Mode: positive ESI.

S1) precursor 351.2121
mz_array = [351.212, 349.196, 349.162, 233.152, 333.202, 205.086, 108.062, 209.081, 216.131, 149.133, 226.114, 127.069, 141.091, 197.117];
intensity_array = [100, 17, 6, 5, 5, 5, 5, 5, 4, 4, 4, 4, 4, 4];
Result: Neutral losses: H2O to 333.202. Ion formula probably C18H32NaO5+. Another ion of the same compound would help confirm this. tR 3.7 min.

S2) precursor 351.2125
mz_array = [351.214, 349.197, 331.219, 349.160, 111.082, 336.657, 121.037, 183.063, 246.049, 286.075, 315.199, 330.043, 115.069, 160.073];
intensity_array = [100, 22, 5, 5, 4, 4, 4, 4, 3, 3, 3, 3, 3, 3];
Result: The ion is C18H32NaO5+. Another ion of the same compound would help confirm this. tR 3.7 min.

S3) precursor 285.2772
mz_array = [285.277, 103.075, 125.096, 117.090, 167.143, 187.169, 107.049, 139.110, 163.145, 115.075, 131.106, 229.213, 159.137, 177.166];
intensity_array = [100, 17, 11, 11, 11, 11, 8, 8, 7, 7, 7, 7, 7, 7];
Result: Neutral losses: C4H8 to 229.213. Ion formula probably C18H37O2+. tR 3.7 min.

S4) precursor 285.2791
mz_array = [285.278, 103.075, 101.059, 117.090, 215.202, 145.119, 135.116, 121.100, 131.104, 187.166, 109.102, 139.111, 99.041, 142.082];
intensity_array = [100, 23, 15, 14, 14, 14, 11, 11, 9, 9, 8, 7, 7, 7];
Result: Tentatively Methyl heptadecanoate, CCCCCCCCCCCCCCCCC(=O)OC or a related isomer (C18H36O2, [M+H]+). tR 3.8 min.

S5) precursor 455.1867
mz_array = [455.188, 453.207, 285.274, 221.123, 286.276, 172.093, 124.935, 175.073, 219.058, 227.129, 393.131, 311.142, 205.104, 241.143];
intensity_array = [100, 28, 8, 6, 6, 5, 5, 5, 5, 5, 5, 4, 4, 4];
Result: Ion formula probably C20H32NaO10+. Another ion of the same compound would help confirm this. tR 4.0 min.

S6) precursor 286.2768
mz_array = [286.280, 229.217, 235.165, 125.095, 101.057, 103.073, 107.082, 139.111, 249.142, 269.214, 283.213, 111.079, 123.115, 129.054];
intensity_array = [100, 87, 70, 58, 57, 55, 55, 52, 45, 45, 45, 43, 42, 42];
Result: Ion formula probably C17H36NO2+. tR 3.9 min.

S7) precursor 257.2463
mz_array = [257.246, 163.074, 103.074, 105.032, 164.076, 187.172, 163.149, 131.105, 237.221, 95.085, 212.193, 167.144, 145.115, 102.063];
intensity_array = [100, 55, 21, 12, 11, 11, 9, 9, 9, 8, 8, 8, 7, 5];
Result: Ion formula probably C16H33O2+. A better scan would help confirm this. tR 3.9 min.

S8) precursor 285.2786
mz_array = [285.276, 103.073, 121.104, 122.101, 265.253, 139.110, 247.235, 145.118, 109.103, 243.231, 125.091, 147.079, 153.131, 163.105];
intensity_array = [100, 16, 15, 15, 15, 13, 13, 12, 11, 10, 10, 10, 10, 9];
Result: Neutral losses: C3H6 to 243.231. Ion formula probably C18H37O2+. A better scan would help confirm this. tR 4.0 min.

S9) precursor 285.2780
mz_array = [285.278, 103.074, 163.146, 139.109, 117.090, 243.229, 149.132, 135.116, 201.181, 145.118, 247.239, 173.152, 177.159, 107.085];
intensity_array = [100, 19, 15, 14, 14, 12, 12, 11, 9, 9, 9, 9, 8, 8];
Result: Neutral losses: C3H6 to 243.229. Ion formula probably C18H37O2+. tR 4.1 min.

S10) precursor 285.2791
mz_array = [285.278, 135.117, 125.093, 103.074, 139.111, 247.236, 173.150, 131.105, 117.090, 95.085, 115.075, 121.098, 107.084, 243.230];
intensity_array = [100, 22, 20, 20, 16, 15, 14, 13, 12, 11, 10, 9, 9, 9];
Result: Neutral losses: C3H6 to 243.230. Tentatively Methyl heptadecanoate, CCCCCCCCCCCCCCCCC(=O)OC or a related isomer (C18H36O2, [M+H]+). tR 3.5 min.

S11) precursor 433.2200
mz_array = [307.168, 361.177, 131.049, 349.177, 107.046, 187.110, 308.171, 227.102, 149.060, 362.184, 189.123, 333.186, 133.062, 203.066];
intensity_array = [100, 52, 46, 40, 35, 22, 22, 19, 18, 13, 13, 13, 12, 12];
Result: Ion C24H33O7+, likely [M+H]+ of C24H32O7; structure open. A better scan would help confirm this. tR 3.6 min.

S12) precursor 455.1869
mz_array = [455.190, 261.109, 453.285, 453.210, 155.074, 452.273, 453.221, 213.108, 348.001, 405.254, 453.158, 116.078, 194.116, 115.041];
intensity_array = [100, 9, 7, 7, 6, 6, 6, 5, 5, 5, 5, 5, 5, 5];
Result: The ion is C20H32NaO10+. Another ion of the same compound would help confirm this. tR 4.0 min.

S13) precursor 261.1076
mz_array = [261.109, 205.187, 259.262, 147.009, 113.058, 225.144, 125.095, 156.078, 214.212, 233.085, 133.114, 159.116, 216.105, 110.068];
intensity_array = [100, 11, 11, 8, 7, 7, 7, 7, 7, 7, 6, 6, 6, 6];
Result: The ion is C13H18NaO4+. Another ion of the same compound would help confirm this. tR 3.9 min.

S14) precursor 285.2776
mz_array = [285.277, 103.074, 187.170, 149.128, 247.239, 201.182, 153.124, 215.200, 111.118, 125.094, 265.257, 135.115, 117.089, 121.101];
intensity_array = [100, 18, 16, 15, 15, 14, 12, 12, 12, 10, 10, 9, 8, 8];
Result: Ion formula probably C18H37O2+. tR 3.9 min.

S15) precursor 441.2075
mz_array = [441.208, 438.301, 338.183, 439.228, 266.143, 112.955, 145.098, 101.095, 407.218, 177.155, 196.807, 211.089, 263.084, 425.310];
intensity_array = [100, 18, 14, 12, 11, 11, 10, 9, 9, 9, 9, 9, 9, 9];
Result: The ion is C20H34NaO9+. Another ion of the same compound would help confirm this. tR 4.0 min.

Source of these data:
Organism: Homo sapiens
MS platform: maXis
Study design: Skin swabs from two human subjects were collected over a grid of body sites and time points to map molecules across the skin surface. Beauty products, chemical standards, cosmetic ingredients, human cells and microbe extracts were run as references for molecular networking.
Material: skin swab
Project: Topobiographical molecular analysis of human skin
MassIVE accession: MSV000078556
